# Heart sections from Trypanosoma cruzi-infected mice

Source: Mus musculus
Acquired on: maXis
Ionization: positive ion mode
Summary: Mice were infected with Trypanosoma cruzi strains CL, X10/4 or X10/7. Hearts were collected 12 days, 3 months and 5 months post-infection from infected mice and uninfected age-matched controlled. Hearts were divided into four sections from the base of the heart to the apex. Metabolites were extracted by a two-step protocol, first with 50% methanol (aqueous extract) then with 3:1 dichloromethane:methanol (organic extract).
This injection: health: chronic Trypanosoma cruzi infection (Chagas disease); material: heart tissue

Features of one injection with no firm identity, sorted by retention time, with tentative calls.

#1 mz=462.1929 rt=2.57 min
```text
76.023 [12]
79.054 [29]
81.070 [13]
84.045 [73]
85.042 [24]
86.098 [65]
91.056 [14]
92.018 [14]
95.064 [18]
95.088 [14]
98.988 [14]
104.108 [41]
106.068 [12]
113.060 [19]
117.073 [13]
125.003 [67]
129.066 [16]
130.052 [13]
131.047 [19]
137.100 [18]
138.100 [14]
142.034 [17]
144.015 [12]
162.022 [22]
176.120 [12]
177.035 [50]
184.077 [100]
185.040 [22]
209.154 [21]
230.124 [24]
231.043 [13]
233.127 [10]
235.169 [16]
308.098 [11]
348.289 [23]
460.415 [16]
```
Fragments with one fitting formula: 104.108 C5H14NO+, 86.098 C5H12N+, 84.045 C4H6NO+, 81.070 C6H9+. Often a marker: 104.108 (choline), 86.098 (leucine or isoleucine immonium), 84.045 (glutamate or glutamine fragment); isomers are possible.

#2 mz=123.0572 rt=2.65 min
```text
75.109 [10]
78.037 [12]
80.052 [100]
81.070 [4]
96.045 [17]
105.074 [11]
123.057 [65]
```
Losses from the precursor: HNCO to 80.052, CH3NO to 78.037.

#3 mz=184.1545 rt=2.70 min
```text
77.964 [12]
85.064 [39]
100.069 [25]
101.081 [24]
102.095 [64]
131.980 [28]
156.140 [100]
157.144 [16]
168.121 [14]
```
Reads as inorganic or metal-containing ion. This scan alone may not settle the call.

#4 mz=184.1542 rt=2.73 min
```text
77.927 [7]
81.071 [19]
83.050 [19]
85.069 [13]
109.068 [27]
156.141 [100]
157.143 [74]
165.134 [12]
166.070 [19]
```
Reads as inorganic or metal-containing ion. This scan alone may not settle the call.

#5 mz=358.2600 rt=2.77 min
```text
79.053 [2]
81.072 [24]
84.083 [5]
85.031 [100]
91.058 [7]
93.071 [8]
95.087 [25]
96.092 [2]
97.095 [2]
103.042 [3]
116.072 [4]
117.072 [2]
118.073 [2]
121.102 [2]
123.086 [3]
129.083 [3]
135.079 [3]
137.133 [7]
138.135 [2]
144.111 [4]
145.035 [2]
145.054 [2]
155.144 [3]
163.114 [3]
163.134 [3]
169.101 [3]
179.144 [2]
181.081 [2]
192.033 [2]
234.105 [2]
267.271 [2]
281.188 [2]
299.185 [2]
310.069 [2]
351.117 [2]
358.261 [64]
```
The ion is C19H36NO5+. This scan alone may not settle the call. Much of the strong signal is not assigned to this ion.

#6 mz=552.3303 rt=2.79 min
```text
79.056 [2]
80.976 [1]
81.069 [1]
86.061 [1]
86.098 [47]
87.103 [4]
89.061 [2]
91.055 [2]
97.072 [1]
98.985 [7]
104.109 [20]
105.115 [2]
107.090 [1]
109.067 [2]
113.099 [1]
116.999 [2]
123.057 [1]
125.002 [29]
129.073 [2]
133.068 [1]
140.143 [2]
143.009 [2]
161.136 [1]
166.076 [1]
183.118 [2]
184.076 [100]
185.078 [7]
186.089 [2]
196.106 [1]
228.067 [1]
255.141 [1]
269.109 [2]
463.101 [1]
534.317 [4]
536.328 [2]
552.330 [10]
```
Tentatively the lipid PC 18:1;O (C26H50NO9P, [M+H]+).

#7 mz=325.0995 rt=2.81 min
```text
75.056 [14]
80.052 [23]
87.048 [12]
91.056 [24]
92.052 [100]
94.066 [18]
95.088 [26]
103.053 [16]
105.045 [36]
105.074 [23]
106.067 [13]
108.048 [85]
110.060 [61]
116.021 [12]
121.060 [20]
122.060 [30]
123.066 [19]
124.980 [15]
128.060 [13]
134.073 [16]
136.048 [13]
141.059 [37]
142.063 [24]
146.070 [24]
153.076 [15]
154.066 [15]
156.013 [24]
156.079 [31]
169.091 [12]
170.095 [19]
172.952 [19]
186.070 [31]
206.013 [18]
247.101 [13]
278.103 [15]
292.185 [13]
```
C13H17N4O4S+; most likely C13H16N4O4S as [M+H]+. No structure assigned. Likely class: Benzene and substituted derivatives. This scan alone may not settle the call.
Candidates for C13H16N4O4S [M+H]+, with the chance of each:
- CCOc1ncnc(NS(=O)(=O)c2ccc(N)cc2)c1OC, p=0.17
- none of these, p=0.83

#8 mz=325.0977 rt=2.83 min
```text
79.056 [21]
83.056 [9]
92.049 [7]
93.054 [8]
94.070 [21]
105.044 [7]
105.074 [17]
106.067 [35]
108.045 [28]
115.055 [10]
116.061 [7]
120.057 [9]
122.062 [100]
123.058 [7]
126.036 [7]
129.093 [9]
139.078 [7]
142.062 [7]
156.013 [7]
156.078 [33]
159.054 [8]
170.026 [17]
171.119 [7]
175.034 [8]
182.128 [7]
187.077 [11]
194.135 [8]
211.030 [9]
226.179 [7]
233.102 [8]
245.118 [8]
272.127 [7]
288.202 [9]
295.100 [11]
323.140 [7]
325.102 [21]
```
C13H17N4O4S+; most likely C13H16N4O4S as [M+H]+. No structure assigned. This scan alone may not settle the call.
Candidates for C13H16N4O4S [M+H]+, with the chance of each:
- CCOc1ncnc(NS(=O)(=O)c2ccc(N)cc2)c1OC, p=0.11
- CCOc1cc(NS(=O)(=O)c2ccc(N)cc2)nc(OC)n1 (in silico), p=0.05
- none of these, p=0.84

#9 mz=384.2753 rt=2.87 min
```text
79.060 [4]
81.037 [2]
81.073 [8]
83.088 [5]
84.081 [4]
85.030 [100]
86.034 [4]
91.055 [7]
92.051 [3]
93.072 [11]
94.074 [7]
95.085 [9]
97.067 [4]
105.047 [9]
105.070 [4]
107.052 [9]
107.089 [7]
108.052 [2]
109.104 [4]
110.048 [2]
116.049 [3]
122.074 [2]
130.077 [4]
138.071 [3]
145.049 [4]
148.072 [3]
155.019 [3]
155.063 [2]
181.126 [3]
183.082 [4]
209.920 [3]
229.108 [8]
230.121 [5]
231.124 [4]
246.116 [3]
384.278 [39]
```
Best ion formula, uncertain: C21H38NO5+. Much of the strong signal is not assigned to this ion.

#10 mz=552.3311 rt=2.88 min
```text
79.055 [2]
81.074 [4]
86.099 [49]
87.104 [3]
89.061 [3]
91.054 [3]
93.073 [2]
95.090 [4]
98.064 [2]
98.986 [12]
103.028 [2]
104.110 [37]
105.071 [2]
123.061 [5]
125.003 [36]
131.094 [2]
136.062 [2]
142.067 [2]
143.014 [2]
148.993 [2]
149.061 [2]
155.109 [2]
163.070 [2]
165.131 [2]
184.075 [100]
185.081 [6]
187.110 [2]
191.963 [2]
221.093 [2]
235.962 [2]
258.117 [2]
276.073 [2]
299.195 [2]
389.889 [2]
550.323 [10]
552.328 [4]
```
Tentatively the lipid PC 18:1;O (C26H50NO9P, [M+H]+).

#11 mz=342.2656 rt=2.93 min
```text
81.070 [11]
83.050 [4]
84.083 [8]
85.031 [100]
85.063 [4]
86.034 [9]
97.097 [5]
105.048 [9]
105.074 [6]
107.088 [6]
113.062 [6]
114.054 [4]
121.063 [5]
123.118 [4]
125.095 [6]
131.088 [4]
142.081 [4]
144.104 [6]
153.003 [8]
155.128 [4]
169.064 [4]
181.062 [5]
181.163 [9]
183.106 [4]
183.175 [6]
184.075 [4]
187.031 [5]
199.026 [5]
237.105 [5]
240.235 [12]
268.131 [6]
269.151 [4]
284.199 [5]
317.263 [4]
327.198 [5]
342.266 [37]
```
Best ion formula, uncertain: C19H36NO4+. Much of the strong signal is not assigned to this ion.

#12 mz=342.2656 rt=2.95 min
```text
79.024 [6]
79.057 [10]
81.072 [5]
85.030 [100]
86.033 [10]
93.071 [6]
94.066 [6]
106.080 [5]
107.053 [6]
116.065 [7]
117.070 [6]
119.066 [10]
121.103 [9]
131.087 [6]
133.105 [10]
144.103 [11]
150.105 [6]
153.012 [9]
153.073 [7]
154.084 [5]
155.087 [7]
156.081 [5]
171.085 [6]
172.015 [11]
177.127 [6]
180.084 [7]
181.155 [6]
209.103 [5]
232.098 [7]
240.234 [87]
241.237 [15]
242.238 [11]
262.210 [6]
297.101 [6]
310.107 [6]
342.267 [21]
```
The ion is C19H36NO4+. This scan alone may not settle the call.

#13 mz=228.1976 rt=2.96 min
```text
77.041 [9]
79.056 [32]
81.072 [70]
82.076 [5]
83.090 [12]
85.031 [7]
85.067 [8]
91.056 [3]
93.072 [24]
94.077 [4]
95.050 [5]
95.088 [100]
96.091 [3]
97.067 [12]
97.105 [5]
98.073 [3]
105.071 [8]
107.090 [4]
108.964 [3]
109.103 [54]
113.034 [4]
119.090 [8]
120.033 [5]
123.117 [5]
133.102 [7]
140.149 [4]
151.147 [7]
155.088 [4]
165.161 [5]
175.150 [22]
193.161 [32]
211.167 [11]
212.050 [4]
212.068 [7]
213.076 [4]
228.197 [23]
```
The ion is C13H26NO2+. This scan alone may not settle the call.

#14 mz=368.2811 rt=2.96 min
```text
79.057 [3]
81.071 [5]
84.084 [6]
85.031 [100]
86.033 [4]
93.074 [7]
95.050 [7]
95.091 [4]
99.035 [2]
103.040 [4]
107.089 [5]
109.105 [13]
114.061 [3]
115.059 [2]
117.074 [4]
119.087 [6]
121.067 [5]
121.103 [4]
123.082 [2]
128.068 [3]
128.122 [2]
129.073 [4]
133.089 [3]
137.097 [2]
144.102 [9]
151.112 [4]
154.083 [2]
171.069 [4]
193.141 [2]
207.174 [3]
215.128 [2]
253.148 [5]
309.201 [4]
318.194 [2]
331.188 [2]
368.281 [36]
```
The ion is C21H38NO4+. This scan alone may not settle the call. Much of the strong signal is not assigned to this ion.

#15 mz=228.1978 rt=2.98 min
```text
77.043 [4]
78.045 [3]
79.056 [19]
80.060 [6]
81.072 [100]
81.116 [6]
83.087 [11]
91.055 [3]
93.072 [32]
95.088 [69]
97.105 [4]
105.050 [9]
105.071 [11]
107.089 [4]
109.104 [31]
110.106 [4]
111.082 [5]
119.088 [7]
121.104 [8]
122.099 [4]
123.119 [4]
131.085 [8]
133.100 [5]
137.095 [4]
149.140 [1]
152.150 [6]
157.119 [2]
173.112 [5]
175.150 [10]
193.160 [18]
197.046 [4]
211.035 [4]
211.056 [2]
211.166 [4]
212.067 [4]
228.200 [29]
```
The ion is C13H26NO2+. This scan alone may not settle the call. Much of the strong signal is not assigned to this ion.

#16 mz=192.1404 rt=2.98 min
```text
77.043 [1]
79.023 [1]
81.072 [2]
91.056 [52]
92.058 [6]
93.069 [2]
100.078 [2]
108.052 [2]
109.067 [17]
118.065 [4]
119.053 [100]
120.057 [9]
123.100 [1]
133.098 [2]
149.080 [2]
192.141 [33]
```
Best ion formula, uncertain: C12H18NO+. This scan alone may not settle the call. Much of the strong signal is not assigned to this ion.
